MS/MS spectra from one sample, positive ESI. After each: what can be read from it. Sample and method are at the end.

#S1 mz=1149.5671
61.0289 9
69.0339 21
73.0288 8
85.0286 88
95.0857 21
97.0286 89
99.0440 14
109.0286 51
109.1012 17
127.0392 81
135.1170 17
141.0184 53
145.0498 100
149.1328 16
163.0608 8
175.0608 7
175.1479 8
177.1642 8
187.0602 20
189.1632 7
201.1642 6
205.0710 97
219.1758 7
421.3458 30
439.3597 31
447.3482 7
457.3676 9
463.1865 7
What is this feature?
[M+H]+ of C55H88O25; a weak lead is CC(=O)OC1CC(C)(C)CC2C3=CCC4C5(C)CCC(OC6OC(C(=O)O)C(O)C(OC7OCC(O)C(O)C7OC7OC(CO)C(O)C(O)C7O)C6OC6OC(CO)C(O)C(O)C6O)C(C)(C)C5CCC4(C)C3(C)CC(O)C12CO or something close to it. Retention time: 3.2 min.
Annotated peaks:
  457.3676 C30H49O3+
  447.3482 C28H47O4+
  439.3597 C30H47O2+
  421.3458 C30H45O+
  219.1758 C15H23O+
  205.0710 C8H13O6+
  201.1642 C15H21+
  189.1632 C14H21+
  187.0602 C8H11O5+
  177.1642 C13H21+
  175.1479 C13H19+
  175.0608 C7H11O5+
  163.0608 C6H11O5+
  149.1328 C11H17+
  145.0498 C6H9O4+
  141.0184 C6H5O4+
  135.1170 C10H15+
  127.0392 C6H7O3+
  109.1012 C8H13+
  109.0286 C6H5O2+
  99.0440 C5H7O2+
  97.0286 C5H5O2+
  95.0857 C7H11+
  85.0286 C4H5O2+
  73.0288 C3H5O2+
  69.0339 C4H5O+
  61.0289 C2H5O2+

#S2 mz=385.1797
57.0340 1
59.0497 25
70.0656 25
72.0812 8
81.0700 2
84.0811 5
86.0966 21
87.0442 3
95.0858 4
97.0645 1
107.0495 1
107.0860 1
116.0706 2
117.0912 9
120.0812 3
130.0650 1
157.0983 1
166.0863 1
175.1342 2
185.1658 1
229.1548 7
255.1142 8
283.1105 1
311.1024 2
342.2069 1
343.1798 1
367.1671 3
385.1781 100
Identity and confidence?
By mass alone: 130.0650 C9H8N+, 116.0706 C5H10NO2+, 107.0495 C7H7O+, 95.0858 C7H11+, 87.0442 C4H7O2+, 86.0966 C5H12N+, 84.0811 C5H10N+, 81.0700 C6H9+, 72.0812 C4H10N+, 70.0656 C4H8N+, 59.0497 C3H7O+. Commonly read as 86.0966 (leucine or isoleucine immonium), 84.0811 (lysine or pipecolate immonium), 70.0656 (proline immonium), though other structures fit. Formula candidates: C18H29N2O5S+, score 0.47. Retention time: 3.3 min.

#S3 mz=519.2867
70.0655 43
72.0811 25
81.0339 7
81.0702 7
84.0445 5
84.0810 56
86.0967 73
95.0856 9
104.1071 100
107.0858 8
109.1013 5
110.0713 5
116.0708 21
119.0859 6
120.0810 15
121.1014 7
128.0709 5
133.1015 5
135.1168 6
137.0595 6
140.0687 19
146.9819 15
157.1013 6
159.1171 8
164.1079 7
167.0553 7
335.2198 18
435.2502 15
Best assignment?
By mass alone: 164.1079 C10H14NO+, 159.1171 C12H15+, 157.1013 C12H13+, 135.1168 C10H15+, 121.1014 C9H13+, 119.0859 C9H11+, 116.0708 C5H10NO2+, 109.1013 C8H13+, 107.0858 C8H11+, 104.1071 C5H14NO+, 95.0856 C7H11+, 86.0967 C5H12N+, 84.0810 C5H10N+, 84.0445 C4H6NO+, 81.0702 C6H9+, 81.0339 C5H5O+, 72.0811 C4H10N+, 70.0655 C4H8N+. Commonly read as 104.1071 (choline), 86.0967 (leucine or isoleucine immonium), 84.0810 (lysine or pipecolate immonium), though other structures fit. Retention time: 3.3 min.

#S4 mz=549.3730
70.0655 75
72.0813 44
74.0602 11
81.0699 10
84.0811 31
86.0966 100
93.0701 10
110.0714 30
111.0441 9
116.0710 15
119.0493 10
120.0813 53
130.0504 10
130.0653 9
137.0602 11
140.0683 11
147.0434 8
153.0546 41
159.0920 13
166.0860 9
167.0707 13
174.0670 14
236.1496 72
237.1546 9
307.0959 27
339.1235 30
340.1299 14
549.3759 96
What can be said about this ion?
By mass alone: 159.0920 C10H11N2+, 130.0653 C9H8N+, 130.0504 C5H8NO3+, 116.0710 C5H10NO2+, 93.0701 C7H9+, 86.0966 C5H12N+, 84.0811 C5H10N+, 81.0699 C6H9+, 74.0602 C3H8NO+, 72.0813 C4H10N+, 70.0655 C4H8N+. Commonly read as 86.0966 (leucine or isoleucine immonium), 84.0811 (lysine or pipecolate immonium), 70.0655 (proline immonium), though other structures fit. Retention time: 3.3 min.

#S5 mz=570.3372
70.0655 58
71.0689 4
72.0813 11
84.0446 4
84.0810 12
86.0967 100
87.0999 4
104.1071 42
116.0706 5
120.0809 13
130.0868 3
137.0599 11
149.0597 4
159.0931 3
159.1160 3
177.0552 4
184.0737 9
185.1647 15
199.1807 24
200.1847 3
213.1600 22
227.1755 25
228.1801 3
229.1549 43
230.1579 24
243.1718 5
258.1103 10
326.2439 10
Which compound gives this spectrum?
By mass alone: 104.1071 C5H14NO+, 86.0967 C5H12N+, 84.0810 C5H10N+, 72.0813 C4H10N+, 70.0655 C4H8N+. Commonly read as 104.1071 (choline), 70.0655 (proline immonium), though other structures fit. Retention time: 3.3 min.

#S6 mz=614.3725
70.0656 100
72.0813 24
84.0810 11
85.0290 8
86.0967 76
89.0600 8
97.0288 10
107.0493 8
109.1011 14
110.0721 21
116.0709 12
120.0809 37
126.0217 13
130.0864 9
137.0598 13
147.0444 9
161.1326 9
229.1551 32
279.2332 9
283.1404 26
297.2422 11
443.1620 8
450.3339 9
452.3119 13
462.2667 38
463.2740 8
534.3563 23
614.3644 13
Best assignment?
By mass alone: 161.1326 C12H17+, 116.0709 C5H10NO2+, 109.1011 C8H13+, 97.0288 C5H5O2+, 89.0600 C4H9O2+, 86.0967 C5H12N+, 85.0290 C4H5O2+, 84.0810 C5H10N+, 72.0813 C4H10N+, 70.0656 C4H8N+. Commonly read as 86.0967 (leucine or isoleucine immonium), 70.0656 (proline immonium), though other structures fit. Retention time: 3.4 min.

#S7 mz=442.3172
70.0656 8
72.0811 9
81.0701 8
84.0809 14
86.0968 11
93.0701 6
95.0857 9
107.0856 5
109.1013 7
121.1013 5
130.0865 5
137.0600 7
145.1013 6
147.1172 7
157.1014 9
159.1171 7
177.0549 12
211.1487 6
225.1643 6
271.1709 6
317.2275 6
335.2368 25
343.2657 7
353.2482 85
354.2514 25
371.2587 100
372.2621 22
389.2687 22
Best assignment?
Tentatively CC(CCC(=O)O)C1CCC2C3C(O)C(O)C4CC(O)CCC4(C)C3CC(O)C12C (C24H40O6, [M+NH4]+). Likely class: Steroids and steroid derivatives. Retention time: 3.4 min.
Candidates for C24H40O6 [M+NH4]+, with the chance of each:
  CC(CCC(=O)O)C1CCC2C3C(O)C(O)C4CC(O)CCC4(C)C3CC(O)C12C, p=64%
  CC(CCC(=O)O)C1CCC2C3C(O)CC4(O)CC(O)CCC4(C)C3CC(O)C12C, p=4%
  2b-Hydroxycholate, CC(CCC(=O)O)C1CCC2C3C(O)CC4CC(O)C(O)CC4(C)C3CC(O)C12C, p=3%
  not listed, p=29%
Annotated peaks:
  389.2687 C24H37O4+ (loss of 2 H2O + NH3)
  371.2587 C24H35O3+ (loss of H9NO3)
  353.2482 C24H33O2+ (loss of H11NO4)
  343.2657 C23H35O2+ (loss of CH9NO4)
  225.1643 C17H21+
  211.1487 C16H19+
  177.0549 C10H9O3+
  159.1171 C12H15+
  157.1014 C12H13+
  147.1172 C11H15+
  145.1013 C11H13+
  137.0600 C8H9O2+
  121.1013 C9H13+
  109.1013 C8H13+
  107.0856 C8H11+
  95.0857 C7H11+
  93.0701 C7H9+
  81.0701 C6H9+

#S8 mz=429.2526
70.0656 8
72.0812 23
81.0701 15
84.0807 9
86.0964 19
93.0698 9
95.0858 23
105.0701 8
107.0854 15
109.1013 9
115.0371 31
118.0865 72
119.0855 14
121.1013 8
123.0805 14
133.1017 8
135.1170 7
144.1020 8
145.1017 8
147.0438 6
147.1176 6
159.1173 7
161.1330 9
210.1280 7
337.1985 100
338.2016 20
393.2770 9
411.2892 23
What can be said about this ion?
By mass alone: 161.1330 C12H17+, 159.1173 C12H15+, 147.1176 C11H15+, 145.1017 C11H13+, 135.1170 C10H15+, 133.1017 C10H13+, 121.1013 C9H13+, 119.0855 C9H11+, 118.0865 C5H12NO2+, 109.1013 C8H13+, 107.0854 C8H11+, 105.0701 C8H9+, 95.0858 C7H11+, 93.0698 C7H9+, 86.0964 C5H12N+, 84.0807 C5H10N+, 81.0701 C6H9+, 72.0812 C4H10N+, 70.0656 C4H8N+. Commonly read as 86.0964 (leucine or isoleucine immonium), though other structures fit. Retention time: 3.7 min.

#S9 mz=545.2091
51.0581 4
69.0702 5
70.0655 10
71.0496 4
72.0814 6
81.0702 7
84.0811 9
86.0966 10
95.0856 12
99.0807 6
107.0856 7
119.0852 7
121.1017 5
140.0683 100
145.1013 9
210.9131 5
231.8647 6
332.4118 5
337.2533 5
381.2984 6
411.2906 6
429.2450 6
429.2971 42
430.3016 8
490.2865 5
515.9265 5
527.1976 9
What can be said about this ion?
By mass alone: 145.1013 C11H13+, 121.1017 C9H13+, 119.0852 C9H11+, 107.0856 C8H11+, 95.0856 C7H11+, 86.0966 C5H12N+, 84.0811 C5H10N+, 81.0702 C6H9+, 72.0814 C4H10N+, 70.0655 C4H8N+, 69.0702 C5H9+. Retention time: 3.8 min.

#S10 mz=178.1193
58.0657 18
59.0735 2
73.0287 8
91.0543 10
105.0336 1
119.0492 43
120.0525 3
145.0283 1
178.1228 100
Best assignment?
By mass alone: 73.0287 C3H5O2+, 58.0657 C3H8N+. Retention time: 3.8 min.

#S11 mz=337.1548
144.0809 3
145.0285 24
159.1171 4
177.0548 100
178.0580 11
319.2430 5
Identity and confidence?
Tentatively COc1cc(C=CC(=O)NCCc2c[nH]c3ccccc23)ccc1O (C20H20N2O3, [M+H]+). Retention time: 3.9 min.
Candidates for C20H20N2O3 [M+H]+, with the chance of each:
  COc1cc(C=CC(=O)NCCc2c[nH]c3ccccc23)ccc1O, p=57%
  not listed, p=43%
Annotated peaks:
  177.0548 C10H9O3+
  145.0285 C9H5O2+

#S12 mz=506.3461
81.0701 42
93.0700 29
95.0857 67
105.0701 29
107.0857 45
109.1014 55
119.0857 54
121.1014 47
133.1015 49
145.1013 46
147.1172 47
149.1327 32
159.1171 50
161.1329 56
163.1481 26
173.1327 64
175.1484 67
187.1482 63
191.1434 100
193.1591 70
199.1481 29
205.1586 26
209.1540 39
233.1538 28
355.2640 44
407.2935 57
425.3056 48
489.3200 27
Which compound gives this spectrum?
Likely formula C29H44O6 ([M+NH4]+, ion C29H48NO6+). Retention time: 4.1 min.
Candidates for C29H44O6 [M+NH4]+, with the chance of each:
  CC1(C)CCC2(C(=O)O)CCC3=C(CCC4C3(C)CCC3C4(C)CC(O)C(O)C3(C)C(=O)O)C2C1, p=24%
  CC1(C)CC2C3=CCC4C(C)(CC(=O)O)C(C(C)(C)C(=O)O)CCC4(C)C3(C)CCC2(C(=O)O)C1, p=4%
  not listed, p=72%
Annotated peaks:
  489.3200 C29H45O6+ (loss of NH3)
  425.3056 C28H41O3+ (loss of CH7NO3)
  407.2935 C28H39O2+ (loss of CH9NO4)
  355.2640 C24H35O2+
  233.1538 C15H21O2+
  209.1540 C13H21O2+
  205.1586 C14H21O+
  199.1481 C15H19+
  193.1591 C13H21O+
  191.1434 C13H19O+
  187.1482 C14H19+
  175.1484 C13H19+
  173.1327 C13H17+
  163.1481 C12H19+
  161.1329 C12H17+
  159.1171 C12H15+
  149.1327 C11H17+
  147.1172 C11H15+
  145.1013 C11H13+
  133.1015 C10H13+
  121.1014 C9H13+
  119.0857 C9H11+
  109.1014 C8H13+
  107.0857 C8H11+
  105.0701 C8H9+
  95.0857 C7H11+
  93.0700 C7H9+
  81.0701 C6H9+

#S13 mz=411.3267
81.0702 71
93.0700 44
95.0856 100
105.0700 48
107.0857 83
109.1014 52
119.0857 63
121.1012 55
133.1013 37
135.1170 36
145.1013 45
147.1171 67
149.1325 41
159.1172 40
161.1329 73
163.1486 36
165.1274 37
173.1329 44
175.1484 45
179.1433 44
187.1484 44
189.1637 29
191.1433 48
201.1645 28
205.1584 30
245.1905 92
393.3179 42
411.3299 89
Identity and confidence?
Losses from the precursor: H2O to 393.3179. By mass alone: 173.1329 C13H17+, 163.1486 C12H19+, 161.1329 C12H17+, 159.1172 C12H15+, 149.1325 C11H17+, 147.1171 C11H15+, 145.1013 C11H13+, 135.1170 C10H15+, 133.1013 C10H13+, 121.1012 C9H13+, 119.0857 C9H11+, 109.1014 C8H13+, 107.0857 C8H11+, 105.0700 C8H9+, 95.0856 C7H11+, 93.0700 C7H9+, 81.0702 C6H9+. Retention time: 4.1 min.

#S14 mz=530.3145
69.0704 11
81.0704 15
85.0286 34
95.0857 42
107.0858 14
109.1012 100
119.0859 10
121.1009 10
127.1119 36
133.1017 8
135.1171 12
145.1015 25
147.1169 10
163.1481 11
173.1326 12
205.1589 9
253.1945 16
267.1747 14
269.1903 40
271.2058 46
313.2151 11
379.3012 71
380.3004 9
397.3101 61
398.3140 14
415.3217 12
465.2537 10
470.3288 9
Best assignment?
By mass alone: 173.1326 C13H17+, 163.1481 C12H19+, 147.1169 C11H15+, 145.1015 C11H13+, 135.1171 C10H15+, 133.1017 C10H13+, 121.1009 C9H13+, 119.0859 C9H11+, 109.1012 C8H13+, 107.0858 C8H11+, 95.0857 C7H11+, 85.0286 C4H5O2+, 81.0704 C6H9+, 69.0704 C5H9+. Formula candidates: C30H44NO7+, score 0.17. Retention time: 4.3 min.

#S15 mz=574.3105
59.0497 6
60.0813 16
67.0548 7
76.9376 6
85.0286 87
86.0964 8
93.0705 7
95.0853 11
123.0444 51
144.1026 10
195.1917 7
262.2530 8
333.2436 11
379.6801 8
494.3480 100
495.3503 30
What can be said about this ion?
By mass alone: 144.1026 C7H14NO2+, 95.0853 C7H11+, 93.0705 C7H9+, 86.0964 C5H12N+, 85.0286 C4H5O2+, 67.0548 C5H7+, 60.0813 C3H10N+, 59.0497 C3H7O+. Commonly read as 85.0286 (the acylcarnitine marker), though other structures fit. Retention time: 4.6 min.

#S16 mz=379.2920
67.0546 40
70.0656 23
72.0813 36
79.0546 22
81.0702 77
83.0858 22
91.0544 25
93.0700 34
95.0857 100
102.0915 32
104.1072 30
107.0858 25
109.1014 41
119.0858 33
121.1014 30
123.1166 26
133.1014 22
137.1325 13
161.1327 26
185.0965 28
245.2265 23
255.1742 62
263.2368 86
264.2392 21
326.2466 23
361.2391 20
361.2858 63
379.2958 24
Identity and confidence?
By mass alone: 161.1327 C12H17+, 137.1325 C10H17+, 133.1014 C10H13+, 123.1166 C9H15+, 121.1014 C9H13+, 119.0858 C9H11+, 109.1014 C8H13+, 107.0858 C8H11+, 104.1072 C5H14NO+, 95.0857 C7H11+, 93.0700 C7H9+, 91.0544 C7H7+, 83.0858 C6H11+, 81.0702 C6H9+, 79.0546 C6H7+, 72.0813 C4H10N+, 70.0656 C4H8N+, 67.0546 C5H7+. Commonly read as 104.1072 (choline), 91.0544 (benzyl or tropylium), 70.0656 (proline immonium), though other structures fit. Retention time: 4.6 min.

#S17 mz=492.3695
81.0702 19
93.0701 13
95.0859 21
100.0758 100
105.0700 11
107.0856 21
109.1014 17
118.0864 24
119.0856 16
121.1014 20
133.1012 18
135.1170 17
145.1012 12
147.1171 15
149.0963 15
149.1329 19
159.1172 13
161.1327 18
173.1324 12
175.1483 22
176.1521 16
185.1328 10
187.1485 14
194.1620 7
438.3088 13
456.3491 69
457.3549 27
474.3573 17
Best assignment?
[M+H]+ of C29H49NO5; a weak lead is Val-DCA, CC(C)C(NC(=O)CCC(C)C1CCC2C3CCC4CC(O)CCC4(C)C3CC(O)C12C)C(=O)O or something close to it. Likely class: Steroids and steroid derivatives. Retention time: 4.7 min.
Annotated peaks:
  474.3573 C29H48NO4+ (loss of H2O)
  456.3491 C29H46NO3+ (loss of 2 H2O)
  187.1485 C14H19+
  185.1328 C14H17+
  175.1483 C13H19+
  173.1324 C13H17+
  161.1327 C12H17+
  159.1172 C12H15+
  149.1329 C11H17+
  149.0963 C10H13O+
  147.1171 C11H15+
  145.1012 C11H13+
  135.1170 C10H15+
  133.1012 C10H13+
  121.1014 C9H13+
  119.0856 C9H11+
  118.0864 C5H12NO2+
  109.1014 C8H13+
  107.0856 C8H11+
  105.0700 C8H9+
  100.0758 C5H10NO+
  95.0859 C7H11+
  93.0701 C7H9+
  81.0702 C6H9+

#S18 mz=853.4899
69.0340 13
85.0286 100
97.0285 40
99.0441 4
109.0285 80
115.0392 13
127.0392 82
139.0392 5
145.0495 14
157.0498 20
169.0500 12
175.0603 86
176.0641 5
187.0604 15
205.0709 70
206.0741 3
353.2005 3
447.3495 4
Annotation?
Ion formula probably C45H73O15+. A better scan would help confirm this. Retention time: 4.7 min.
Annotated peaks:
  205.0709 C8H13O6+
  187.0604 C8H11O5+
  175.0603 C7H11O5+
  169.0500 C8H9O4+
  157.0498 C7H9O4+
  145.0495 C6H9O4+
  139.0392 C7H7O3+
  127.0392 C6H7O3+
  115.0392 C5H7O3+
  109.0285 C6H5O2+
  97.0285 C5H5O2+
  85.0286 C4H5O2+
  69.0340 C4H5O+

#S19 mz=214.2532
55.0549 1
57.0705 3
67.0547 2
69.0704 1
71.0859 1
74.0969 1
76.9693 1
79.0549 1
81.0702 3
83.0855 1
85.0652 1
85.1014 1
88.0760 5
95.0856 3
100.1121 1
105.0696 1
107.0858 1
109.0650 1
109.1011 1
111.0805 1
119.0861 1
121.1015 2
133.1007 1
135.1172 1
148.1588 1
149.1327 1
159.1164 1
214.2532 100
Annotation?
Likely formula C14H31N ([M+H]+, ion C14H32N+). Retention time: 4.8 min.

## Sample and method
Organism: Mus musculus
Mass spectrometer: QExactive
Study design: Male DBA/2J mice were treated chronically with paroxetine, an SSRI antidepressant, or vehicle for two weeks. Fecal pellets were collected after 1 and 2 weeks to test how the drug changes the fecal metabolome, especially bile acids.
Time: 1 week
Strain: DBA/2J
Material: feces
Title: Mouse Paroxetine administration
Accession: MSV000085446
